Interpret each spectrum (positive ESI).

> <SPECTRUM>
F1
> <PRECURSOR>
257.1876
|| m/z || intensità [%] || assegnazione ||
|| 257.1880 || 90 || precursor ||
|| 242.1050 || 8 ||  ||
|| 239.1788 || 18 ||  ||
|| 238.1445 || 11 ||  ||
|| 221.1655 || 10 || C13H21N2O+ loss of 2 H2O ||
|| 213.1601 || 26 || C11H21N2O2+ loss of C2H4O ||
|| 212.1664 || 13 || C12H22NO2+ loss of CH3NO ||
|| 211.0769 || 9 ||  ||
|| 197.0620 || 10 ||  ||
|| 195.1552 || 7 ||  ||
|| 194.1532 || 8 || C12H20NO+ loss of CH5NO2 ||
|| 186.1493 || 46 || C10H20NO2+ loss of C3H5NO ||
|| 184.1136 || 7 ||  ||
|| 183.0795 || 11 ||  ||
|| 176.1451 || 6 || C12H18N+ loss of CH7NO3 ||
|| 173.0948 || 5 ||  ||
|| 169.1432 || 13 ||  ||
|| 168.1392 || 100 || C10H18NO+ loss of C3H7NO2 ||
|| 168.1126 || 6 ||  ||
|| 167.0770 || 6 ||  ||
|| 150.1282 || 14 || C10H16N+ loss of C3H9NO3 ||
|| 147.1156 || 6 || C11H15+ loss of C2H10N2O3 ||
|| 139.0776 || 7 ||  ||
|| 137.0604 || 11 || C8H9O2+ loss of C5H16N2O ||
|| 135.1173 || 8 || C10H15+ loss of C3H10N2O3 ||
|| 133.1026 || 9 || C10H13+ loss of C3H12N2O3 ||
|| 130.0715 || 10 ||  ||
|| 129.0731 || 6 ||  ||
|| 126.0990 || 6 ||  ||
|| 123.1165 || 14 || C9H15+ loss of C4H10N2O3 ||
|| 119.0861 || 12 || C9H11+ loss of C4H14N2O3 ||
|| 107.0852 || 10 || C8H11+ loss of C5H14N2O3 ||
|| 105.0711 || 12 || C8H9+ loss of C5H16N2O3 ||
|| 95.0526 || 5 ||  ||
|| 93.0709 || 13 || C7H9+ loss of C6H16N2O3 ||
|| 81.0701 || 8 || C6H9+ loss of C7H16N2O3 ||
END
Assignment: Ion formula probably C13H25N2O3+. A better scan would help confirm this. Eluted at 203 s.

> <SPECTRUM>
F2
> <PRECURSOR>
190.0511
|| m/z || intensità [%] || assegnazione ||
|| 163.0593 || 5 ||  ||
|| 162.0560 || 66 || C9H8NO2+ loss of CO ||
|| 145.0495 || 17 ||  ||
|| 144.0453 || 100 || C9H6NO+ loss of CH2O2 ||
|| 117.0552 || 6 ||  ||
|| 116.0498 || 93 || C8H6N+ loss of C2H2O3 ||
|| 89.0393 || 12 || C7H5+ loss of C3H3NO3 ||
END
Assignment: Tentatively Kynurenic acid, O=C(O)c1cc(=O)c2ccccc2[nH]1 or a related isomer (C10H7NO3, [M+H]+). Eluted at 203 s.
Structure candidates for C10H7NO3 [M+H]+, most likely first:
  Kynurenic acid, O=C(O)c1cc(=O)c2ccccc2[nH]1 (0.48)
  8-hydroxy-2-quinolinecarboxylic acid, O=C(O)c1ccc2cccc(O)c2n1 (0.05)
  none of these (0.47)

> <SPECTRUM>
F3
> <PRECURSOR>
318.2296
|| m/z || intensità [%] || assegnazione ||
|| 318.2291 || 41 || precursor ||
|| 316.2158 || 9 ||  ||
|| 301.2249 || 17 ||  ||
|| 300.2187 || 63 || C16H30NO4+ loss of H2O ||
|| 271.2121 || 21 ||  ||
|| 270.2082 || 100 || C15H28NO3+ loss of CH4O2 ||
|| 264.1978 || 50 || C16H26NO2+ loss of 3 H2O ||
|| 263.1050 || 8 ||  ||
|| 262.0964 || 12 ||  ||
|| 253.2014 || 16 ||  ||
|| 253.0855 || 17 ||  ||
|| 252.1967 || 62 || C15H26NO2+ loss of CH6O3 ||
|| 236.2014 || 18 || C15H26NO+ loss of CH6O4 ||
|| 225.0925 || 17 ||  ||
|| 224.1226 || 8 ||  ||
|| 200.1649 || 11 || C11H22NO2+ loss of C5H10O3 ||
|| 184.1335 || 11 || C10H18NO2+ loss of C6H14O3 ||
|| 182.1559 || 29 || C11H20NO+ loss of C5H12O4 ||
|| 178.1272 || 9 ||  ||
|| 166.1241 || 11 || C10H16NO+ loss of C6H16O4 ||
|| 165.1282 || 15 || C11H17O+ loss of C5H15NO4 ||
|| 159.0924 || 9 ||  ||
|| 147.1180 || 13 || C11H15+ loss of C5H17NO5 ||
|| 138.0927 || 14 || C8H12NO+ loss of C8H20O4 ||
|| 133.0650 || 9 || C9H9O+ loss of C7H23NO4 ||
|| 131.0486 || 10 || C9H7O+ loss of C7H25NO4 ||
|| 130.0880 || 14 || C6H12NO2+ loss of C10H20O3 ||
|| 112.0760 || 46 || C6H10NO+ ||
|| 107.0513 || 14 ||  ||
|| 105.0719 || 17 || C8H9+ ||
|| 101.0608 || 20 || C5H9O2+ ||
|| 100.0763 || 8 || C5H10NO+ ||
|| 96.0820 || 9 || C6H10N+ ||
|| 93.0698 || 9 || C7H9+ ||
|| 84.0812 || 25 || C5H10N+ ||
|| 83.0502 || 10 || C5H7O+ ||
END
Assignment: Ion formula probably C16H32NO5+. Eluted at 204 s.

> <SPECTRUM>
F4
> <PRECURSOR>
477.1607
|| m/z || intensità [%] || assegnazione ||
|| 475.2731 || 3 ||  ||
|| 460.1540 || 4 ||  ||
|| 459.1501 || 11 ||  ||
|| 441.1396 || 11 ||  ||
|| 425.1388 || 5 ||  ||
|| 424.1331 || 32 ||  ||
|| 423.1276 || 100 || C27H19O5+ loss of 3 H2O ||
|| 414.1464 || 8 ||  ||
|| 413.1444 || 26 ||  ||
|| 405.1144 || 4 ||  ||
|| 396.1381 || 4 ||  ||
|| 395.1348 || 20 ||  ||
|| 388.1178 || 6 ||  ||
|| 382.1211 || 3 ||  ||
|| 381.1179 || 10 ||  ||
|| 371.1330 || 5 ||  ||
|| 367.1388 || 3 ||  ||
|| 353.1242 || 6 ||  ||
|| 271.0984 || 3 ||  ||
|| 253.0909 || 4 ||  ||
|| 252.0832 || 4 ||  ||
|| 251.0726 || 5 || C16H11O3+ ||
|| 137.0486 || 3 ||  ||
END
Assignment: C27H25O8+; most likely C27H24O8 as [M+H]+. No structure assigned. Eluted at 233 s.

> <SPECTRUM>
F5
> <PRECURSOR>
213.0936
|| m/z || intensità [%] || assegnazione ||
|| 213.0920 || 6 || precursor ||
|| 198.0695 || 11 ||  ||
|| 197.0635 || 10 ||  ||
|| 195.0824 || 20 || C14H11O+ loss of H2O ||
|| 194.0753 || 13 ||  ||
|| 181.0664 || 7 || C13H9O+ loss of CH4O ||
|| 178.0772 || 15 ||  ||
|| 177.0711 || 29 || C14H9+ loss of 2 H2O ||
|| 176.0644 || 28 ||  ||
|| 170.0720 || 10 ||  ||
|| 169.0665 || 8 || C12H9O+ loss of C2H4O ||
|| 168.0894 || 6 ||  ||
|| 168.0570 || 7 ||  ||
|| 167.0863 || 22 || C13H11+ loss of CH2O2 ||
|| 166.0758 || 18 ||  ||
|| 165.0724 || 75 ||  ||
|| 162.0486 || 5 ||  ||
|| 157.0669 || 10 || C11H9O+ loss of C3H4O ||
|| 155.0584 || 6 ||  ||
|| 153.0658 || 9 ||  ||
|| 152.0652 || 70 ||  ||
|| 151.0556 || 7 || C12H7+ loss of C2H6O2 ||
|| 145.0670 || 5 ||  ||
|| 141.0724 || 8 ||  ||
|| 133.1024 || 6 ||  ||
|| 131.0505 || 7 || C9H7O+ loss of C5H6O ||
|| 129.0735 || 5 ||  ||
|| 128.0641 || 7 ||  ||
|| 120.0586 || 20 ||  ||
|| 119.0494 || 29 || C8H7O+ loss of C6H6O ||
|| 115.0572 || 5 ||  ||
|| 107.0504 || 32 || C7H7O+ loss of C7H6O ||
|| 105.0671 || 6 ||  ||
|| 92.0594 || 8 ||  ||
|| 91.0553 || 100 || C7H7+ loss of C7H6O2 ||
|| 65.0397 || 5 || C5H5+ loss of C9H8O2 ||
END
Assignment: C14H13O2+; most likely C14H12O2 as [M+H]+. No structure assigned. Eluted at 235 s.
Structure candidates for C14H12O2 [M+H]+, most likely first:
  3-[(E)-2-(4-hydroxyphenyl)ethenyl]phenol, Oc1ccc(C=Cc2cccc(O)c2)cc1 (0.08)
  stilbene-4,4'-diol, Oc1ccc(C=Cc2ccc(O)cc2)cc1 (0.07)
  none of these (0.85)

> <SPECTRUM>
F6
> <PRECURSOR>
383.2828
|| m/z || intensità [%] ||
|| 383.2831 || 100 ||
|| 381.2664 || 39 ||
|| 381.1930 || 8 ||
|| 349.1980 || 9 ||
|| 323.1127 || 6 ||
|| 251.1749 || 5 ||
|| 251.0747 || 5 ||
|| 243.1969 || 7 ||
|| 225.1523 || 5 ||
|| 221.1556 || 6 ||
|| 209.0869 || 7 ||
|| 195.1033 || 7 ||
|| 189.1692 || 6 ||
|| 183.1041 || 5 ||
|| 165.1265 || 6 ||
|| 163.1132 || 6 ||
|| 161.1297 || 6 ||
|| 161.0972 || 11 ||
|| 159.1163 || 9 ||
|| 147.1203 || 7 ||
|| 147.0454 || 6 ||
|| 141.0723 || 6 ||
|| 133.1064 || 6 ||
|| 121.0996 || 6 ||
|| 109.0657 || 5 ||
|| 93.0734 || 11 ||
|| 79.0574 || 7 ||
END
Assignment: Ion formula probably C22H39O5+. A better scan would help confirm this. Eluted at 301 s.

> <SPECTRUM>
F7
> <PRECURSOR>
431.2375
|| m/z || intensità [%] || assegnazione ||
|| 429.2872 || 6 ||  ||
|| 252.1408 || 3 ||  ||
|| 152.1090 || 27 || C9H14NO+ ||
|| 134.0699 || 10 ||  ||
|| 133.0666 || 100 || C9H9O+ ||
|| 121.0852 || 5 ||  ||
|| 120.0823 || 67 || C8H10N+ ||
|| 117.0716 || 14 || C9H9+ ||
|| 105.0716 || 8 || C8H9+ ||
|| 103.0557 || 4 ||  ||
|| 91.0556 || 9 || C7H7+ ||
END
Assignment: Ion formula probably C27H31N2O3+. Eluted at 330 s.
Structure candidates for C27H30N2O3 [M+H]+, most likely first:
  Cc1cc(C)cc(C(=O)NC(Cc2ccccc2)C(=O)NC(CO)Cc2ccccc2)c1 (in silico) (0.11)
  none of these (0.89)

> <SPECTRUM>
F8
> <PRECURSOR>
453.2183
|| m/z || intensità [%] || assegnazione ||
|| 453.2190 || 100 || precursor ||
|| 451.2987 || 6 ||  ||
|| 451.2690 || 5 ||  ||
|| 450.3221 || 9 ||  ||
|| 437.2479 || 5 ||  ||
|| 435.2086 || 6 || C27H28N2NaO2+ loss of H2O ||
|| 416.2843 || 7 ||  ||
|| 379.1732 || 5 || C27H23O2+ loss of H7N2NaO ||
|| 363.2059 || 6 ||  ||
|| 362.1908 || 10 ||  ||
|| 325.1665 || 6 ||  ||
|| 319.1126 || 8 ||  ||
|| 297.1853 || 6 ||  ||
|| 277.2318 || 6 ||  ||
|| 271.0995 || 6 ||  ||
|| 265.1157 || 6 ||  ||
|| 260.1775 || 5 ||  ||
|| 253.0831 || 7 || C14H14NaO3+ ||
|| 228.0978 || 5 || C12H15NNaO2+ ||
|| 195.0997 || 6 ||  ||
|| 187.1147 || 5 ||  ||
|| 181.1239 || 7 || C11H17O2+ ||
|| 181.1034 || 6 || C14H13+ ||
|| 179.1120 || 6 ||  ||
|| 165.0904 || 7 ||  ||
|| 163.1109 || 5 ||  ||
|| 159.1201 || 7 ||  ||
|| 153.1312 || 7 ||  ||
|| 137.0616 || 8 || C8H9O2+ ||
|| 136.0764 || 5 || C8H10NO+ ||
|| 135.1175 || 8 || C10H15+ ||
|| 125.0997 || 6 ||  ||
|| 123.0422 || 12 || C5H8NaO2+ ||
|| 121.1034 || 13 ||  ||
|| 119.0855 || 7 || C9H11+ ||
|| 93.0752 || 6 ||  ||
END
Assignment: Ion formula probably C27H30N2NaO3+. This ion alone may not settle the call. Eluted at 331 s.

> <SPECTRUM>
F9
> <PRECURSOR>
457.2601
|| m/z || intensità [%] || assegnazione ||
|| 455.3260 || 6 ||  ||
|| 395.1833 || 15 || C17H32O8P+ loss of C3H10O ||
|| 377.1740 || 5 || C17H30O7P+ loss of C3H12O2 ||
|| 299.1953 || 4 || C13H32O5P+ loss of C7H10O4 ||
|| 286.2490 || 30 ||  ||
|| 285.2447 || 100 || C17H33O3+ loss of C3H9O6P ||
|| 283.2287 || 4 || C17H31O3+ loss of C3H11O6P ||
|| 281.1812 || 5 ||  ||
|| 247.1430 || 7 ||  ||
|| 237.1195 || 4 ||  ||
|| 220.1713 || 4 ||  ||
|| 213.1303 || 4 ||  ||
|| 212.2127 || 4 ||  ||
|| 211.2087 || 6 ||  ||
|| 197.0840 || 4 ||  ||
|| 193.0863 || 6 || C11H13O3+ ||
|| 189.1685 || 4 ||  ||
|| 185.1386 || 5 ||  ||
|| 177.0944 || 4 ||  ||
|| 173.0257 || 4 ||  ||
|| 167.9800 || 6 ||  ||
|| 161.1358 || 6 ||  ||
|| 155.0146 || 26 ||  ||
|| 153.0564 || 5 || C8H9O3+ ||
|| 149.0970 || 8 || C10H13O+ ||
|| 145.1024 || 8 || C11H13+ ||
|| 144.0846 || 4 ||  ||
|| 137.0597 || 6 || C8H9O2+ ||
|| 133.0354 || 4 ||  ||
|| 125.1037 || 4 ||  ||
|| 123.1183 || 5 || C9H15+ ||
|| 109.1007 || 5 || C8H13+ ||
|| 109.0637 || 4 ||  ||
|| 99.0443 || 4 ||  ||
|| 98.9844 || 13 || H4O4P+ ||
|| 95.0856 || 5 || C7H11+ ||
END
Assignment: Tentatively the lipid LPG 14:0 (C20H41O9P, [M+H]+). Eluted at 362 s.

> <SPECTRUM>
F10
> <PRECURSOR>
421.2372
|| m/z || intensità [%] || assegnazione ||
|| 421.2372 || 100 || precursor ||
|| 419.2888 || 6 ||  ||
|| 419.1873 || 10 ||  ||
|| 365.1575 || 5 ||  ||
|| 335.1841 || 6 ||  ||
|| 323.1534 || 9 ||  ||
|| 322.1481 || 8 ||  ||
|| 321.1463 || 55 || C12H27NaO6P+ loss of C6H12O ||
|| 319.1929 || 6 ||  ||
|| 307.2296 || 4 ||  ||
|| 265.1076 || 6 ||  ||
|| 257.1085 || 6 ||  ||
|| 256.2008 || 5 ||  ||
|| 251.1343 || 5 ||  ||
|| 237.1524 || 4 ||  ||
|| 237.1104 || 7 ||  ||
|| 221.0570 || 21 ||  ||
|| 212.1653 || 9 ||  ||
|| 203.0478 || 7 ||  ||
|| 187.1474 || 5 ||  ||
|| 166.1583 || 5 ||  ||
|| 146.9834 || 44 ||  ||
|| 105.0702 || 5 || C8H9+ ||
END
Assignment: Likely Tri(butoxyethyl)phosphate, CCCCOCCOP(=O)(OCCOCCCC)OCCOCCCC (C18H39O7P, [M+Na]+). Eluted at 401 s.
Structure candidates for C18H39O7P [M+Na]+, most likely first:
  Tri(butoxyethyl)phosphate, CCCCOCCOP(=O)(OCCOCCCC)OCCOCCCC (0.71)
  none of these (0.29)

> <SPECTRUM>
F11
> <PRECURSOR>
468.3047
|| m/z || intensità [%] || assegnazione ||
|| 468.3048 || 100 || precursor ||
|| 466.2917 || 3 ||  ||
|| 465.7907 || 4 ||  ||
|| 465.2930 || 6 ||  ||
|| 437.2354 || 1 ||  ||
|| 411.2145 || 2 ||  ||
|| 409.2211 || 1 ||  ||
|| 381.6984 || 1 ||  ||
|| 381.2072 || 2 || C17H34O7P+ loss of C5H13N ||
|| 355.0837 || 2 ||  ||
|| 354.2097 || 1 ||  ||
|| 353.2082 || 1 || C16H34O6P+ loss of C6H13NO ||
|| 263.1305 || 1 ||  ||
|| 249.1126 || 1 || C14H17O4+ ||
|| 237.1086 || 2 ||  ||
|| 235.1298 || 1 ||  ||
|| 221.1412 || 1 ||  ||
|| 207.0586 || 1 ||  ||
|| 198.9663 || 1 ||  ||
|| 181.0858 || 2 || C10H13O3+ ||
|| 179.1066 || 1 || C11H15O2+ ||
|| 177.1131 || 4 || C8H17O4+ ||
|| 144.0749 || 1 ||  ||
|| 143.0880 || 1 ||  ||
|| 133.0869 || 9 || C6H13O3+ ||
|| 123.1179 || 1 || C9H15+ ||
|| 123.0423 || 2 ||  ||
|| 102.0667 || 2 ||  ||
|| 98.9864 || 1 ||  ||
|| 89.0610 || 7 || C4H9O2+ ||
END
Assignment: Ion formula probably C22H47NO7P+. A better scan would help confirm this. Eluted at 409 s.

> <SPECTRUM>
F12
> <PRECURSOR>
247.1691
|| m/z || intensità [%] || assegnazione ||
|| 165.1155 || 15 || C8H13N4+ loss of C4H6N2 ||
|| 148.0870 || 29 || C8H10N3+ loss of C4H9N3 ||
|| 125.0867 || 5 ||  ||
|| 124.0877 || 100 || C6H10N3+ loss of C6H9N3 ||
END
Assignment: Ion formula probably C12H19N6+. Eluted at 513 s.

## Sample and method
Source: Ceratotherium simum simum
MS platform: maXis
Preparation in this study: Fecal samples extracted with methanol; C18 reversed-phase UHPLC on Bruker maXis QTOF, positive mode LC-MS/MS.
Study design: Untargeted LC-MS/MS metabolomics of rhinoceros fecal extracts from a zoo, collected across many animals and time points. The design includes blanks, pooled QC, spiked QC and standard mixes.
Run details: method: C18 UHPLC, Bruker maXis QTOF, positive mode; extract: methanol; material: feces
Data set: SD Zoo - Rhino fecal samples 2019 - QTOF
Tags: rhino, transition, fecal metabolome
MassIVE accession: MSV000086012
